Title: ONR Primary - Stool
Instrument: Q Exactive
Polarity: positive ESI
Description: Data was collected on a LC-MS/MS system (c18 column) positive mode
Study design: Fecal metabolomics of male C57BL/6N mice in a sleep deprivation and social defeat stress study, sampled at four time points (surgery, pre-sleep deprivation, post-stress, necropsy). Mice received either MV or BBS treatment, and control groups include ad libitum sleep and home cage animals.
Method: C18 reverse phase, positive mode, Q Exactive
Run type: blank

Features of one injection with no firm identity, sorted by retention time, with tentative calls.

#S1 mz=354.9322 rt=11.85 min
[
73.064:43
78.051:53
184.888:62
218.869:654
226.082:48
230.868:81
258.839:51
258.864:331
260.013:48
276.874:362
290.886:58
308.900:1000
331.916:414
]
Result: Reads as inorganic or metal-containing ion. Estimated probability 0.80.

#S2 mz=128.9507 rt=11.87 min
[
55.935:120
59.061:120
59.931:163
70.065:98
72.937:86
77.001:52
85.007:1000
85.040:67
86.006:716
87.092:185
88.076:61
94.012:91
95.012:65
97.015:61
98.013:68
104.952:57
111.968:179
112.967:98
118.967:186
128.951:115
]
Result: Reads as inorganic or metal-containing ion. A better scan would help confirm this. Estimated probability 0.78.

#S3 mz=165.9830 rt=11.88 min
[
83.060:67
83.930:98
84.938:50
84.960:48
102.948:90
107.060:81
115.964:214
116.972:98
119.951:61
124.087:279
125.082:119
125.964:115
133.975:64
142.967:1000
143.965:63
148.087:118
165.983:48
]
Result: Reads as inorganic or metal-containing ion. A better scan would help confirm this. Estimated probability 0.78.

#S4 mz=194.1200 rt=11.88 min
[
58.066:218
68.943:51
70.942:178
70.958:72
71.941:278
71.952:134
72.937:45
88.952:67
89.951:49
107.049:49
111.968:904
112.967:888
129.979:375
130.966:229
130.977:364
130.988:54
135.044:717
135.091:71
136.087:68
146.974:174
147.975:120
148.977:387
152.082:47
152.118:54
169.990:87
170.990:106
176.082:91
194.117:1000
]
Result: Likely formula C11H15NO2 ([M+H]+, ion C11H16NO2+). Much of the strong signal is not assigned to this ion.

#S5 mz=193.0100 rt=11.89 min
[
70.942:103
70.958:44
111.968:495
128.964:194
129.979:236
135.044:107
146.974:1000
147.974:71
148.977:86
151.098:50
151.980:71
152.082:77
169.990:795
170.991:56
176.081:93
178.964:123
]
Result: Reads as inorganic or metal-containing ion. Estimated probability 0.80.

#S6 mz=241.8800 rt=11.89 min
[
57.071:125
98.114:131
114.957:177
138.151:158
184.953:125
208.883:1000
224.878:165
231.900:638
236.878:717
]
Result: Reads as inorganic or metal-containing ion. Estimated probability 0.80.

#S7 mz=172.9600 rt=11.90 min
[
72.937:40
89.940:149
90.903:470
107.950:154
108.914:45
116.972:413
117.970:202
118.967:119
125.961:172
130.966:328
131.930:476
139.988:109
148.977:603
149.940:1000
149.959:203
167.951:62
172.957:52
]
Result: Reads as inorganic or metal-containing ion. Estimated probability 0.80.

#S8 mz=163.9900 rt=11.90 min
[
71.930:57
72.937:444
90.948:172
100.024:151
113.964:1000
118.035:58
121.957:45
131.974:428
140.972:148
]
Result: Reads as inorganic or metal-containing ion. Estimated probability 0.80.
